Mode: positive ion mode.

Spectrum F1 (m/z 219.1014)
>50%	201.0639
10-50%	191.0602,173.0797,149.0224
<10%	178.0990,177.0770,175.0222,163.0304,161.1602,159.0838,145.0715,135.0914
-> The ion is C13H15O3+. This scan alone may not settle the call. Some main peaks are unassigned, so the spectrum may be mixed. tR 6.7 min.

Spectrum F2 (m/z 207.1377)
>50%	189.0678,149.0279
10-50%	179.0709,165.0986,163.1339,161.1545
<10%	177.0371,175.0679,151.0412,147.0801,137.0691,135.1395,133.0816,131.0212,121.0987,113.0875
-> The ion is C13H19O2+. This scan alone may not settle the call. Some main peaks are unassigned, so the spectrum may be mixed. tR 6.4 min.

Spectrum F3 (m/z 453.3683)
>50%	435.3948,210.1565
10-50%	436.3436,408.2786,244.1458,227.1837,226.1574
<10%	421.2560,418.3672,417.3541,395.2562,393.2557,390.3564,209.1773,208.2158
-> Best ion formula, uncertain: C26H49N2O4+. This scan alone may not settle the call. Some main peaks are unassigned, so the spectrum may be mixed. tR 6.3 min.

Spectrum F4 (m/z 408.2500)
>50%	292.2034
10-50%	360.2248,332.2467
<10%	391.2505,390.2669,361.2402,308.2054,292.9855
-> Ranked ion formulas (unconfirmed): C26H34NO3+ 0.08. tR 7.1 min.

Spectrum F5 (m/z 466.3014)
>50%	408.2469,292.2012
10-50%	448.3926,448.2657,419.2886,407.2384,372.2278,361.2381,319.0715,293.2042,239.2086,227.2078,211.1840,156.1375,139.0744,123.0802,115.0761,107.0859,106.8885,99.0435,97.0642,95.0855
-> By mass alone: 115.0761 C6H11O2+, 107.0859 C8H11+, 95.0855 C7H11+. tR 6.7 min.

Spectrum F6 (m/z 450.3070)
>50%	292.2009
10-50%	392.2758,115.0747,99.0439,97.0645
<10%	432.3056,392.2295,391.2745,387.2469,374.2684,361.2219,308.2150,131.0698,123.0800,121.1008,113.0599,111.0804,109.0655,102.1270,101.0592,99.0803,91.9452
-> By mass alone: 113.0599 C6H9O2+, 102.1270 C6H16N+. tR 6.2 min.

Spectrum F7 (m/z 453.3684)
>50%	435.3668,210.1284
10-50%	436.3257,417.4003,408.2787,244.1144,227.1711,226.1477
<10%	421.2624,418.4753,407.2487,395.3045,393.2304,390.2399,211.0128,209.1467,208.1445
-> Best ion formula, uncertain: C26H49N2O4+. This scan alone may not settle the call. Some main peaks are unassigned, so the spectrum may be mixed. tR 7.3 min.

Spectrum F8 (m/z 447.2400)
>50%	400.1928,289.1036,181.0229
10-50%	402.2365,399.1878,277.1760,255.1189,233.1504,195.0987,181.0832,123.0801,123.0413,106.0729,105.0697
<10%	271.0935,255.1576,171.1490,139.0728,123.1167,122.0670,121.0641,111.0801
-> By mass alone: 123.1167 C9H15+, 105.0697 C8H9+. tR 7.2 min.

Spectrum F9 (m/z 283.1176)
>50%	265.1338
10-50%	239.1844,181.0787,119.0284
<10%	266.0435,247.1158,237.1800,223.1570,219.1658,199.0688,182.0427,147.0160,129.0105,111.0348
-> Best ion formula, uncertain: C14H19O6+. This scan alone may not settle the call. Some main peaks are unassigned, so the spectrum may be mixed. tR 6.5 min.

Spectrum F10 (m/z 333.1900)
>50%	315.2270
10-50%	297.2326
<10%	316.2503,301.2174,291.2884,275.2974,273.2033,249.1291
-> The ion is C17H25N4O3+. This scan alone may not settle the call. Some main peaks are unassigned, so the spectrum may be mixed. tR 6.8 min.

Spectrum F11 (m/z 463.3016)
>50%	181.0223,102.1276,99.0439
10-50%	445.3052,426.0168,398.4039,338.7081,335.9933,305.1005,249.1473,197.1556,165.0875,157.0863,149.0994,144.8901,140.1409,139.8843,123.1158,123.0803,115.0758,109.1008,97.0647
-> By mass alone: 157.0863 C8H13O3+, 115.0758 C6H11O2+, 109.1008 C8H13+, 102.1276 C6H16N+. tR 6.6 min.

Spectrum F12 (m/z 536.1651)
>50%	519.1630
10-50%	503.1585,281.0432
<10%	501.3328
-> Likely siloxane background ion. This scan alone may not settle the call. Estimated probability 0.93. tR 7.1 min.

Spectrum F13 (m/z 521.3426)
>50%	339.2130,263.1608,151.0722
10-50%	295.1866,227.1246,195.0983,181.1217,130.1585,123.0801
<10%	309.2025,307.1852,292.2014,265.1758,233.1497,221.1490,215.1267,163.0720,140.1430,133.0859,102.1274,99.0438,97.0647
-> By mass alone: 130.1585 C8H20N+, 102.1274 C6H16N+. Ranked ion formulas (unconfirmed): C25H49N2O9+ 0.19. tR 6.7 min.

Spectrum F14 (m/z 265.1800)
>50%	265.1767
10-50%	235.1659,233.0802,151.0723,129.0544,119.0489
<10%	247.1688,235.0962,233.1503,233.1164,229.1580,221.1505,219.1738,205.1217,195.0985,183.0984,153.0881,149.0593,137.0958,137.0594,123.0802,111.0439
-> Precursor loses H2O to 247.1688, 2 H2O to 229.1580, CH2O2 to 219.1738. tR 7.1 min.

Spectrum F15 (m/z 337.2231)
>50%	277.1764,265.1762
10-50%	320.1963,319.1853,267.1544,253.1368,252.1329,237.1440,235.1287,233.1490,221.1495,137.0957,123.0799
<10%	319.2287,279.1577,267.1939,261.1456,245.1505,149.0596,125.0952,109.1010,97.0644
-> Precursor loses NH3 to 320.1963. By mass alone: 109.1010 C8H13+. tR 6.3 min.

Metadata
Organism: Homo sapiens
Acquired on: LTQ Orbitrap Velos
Sample: time: 12 h; treatment: icMERS-CoV infection; material: primary lung fibroblasts; method: lipidomics LC-MS/MS, HSST3 column, positive mode
Data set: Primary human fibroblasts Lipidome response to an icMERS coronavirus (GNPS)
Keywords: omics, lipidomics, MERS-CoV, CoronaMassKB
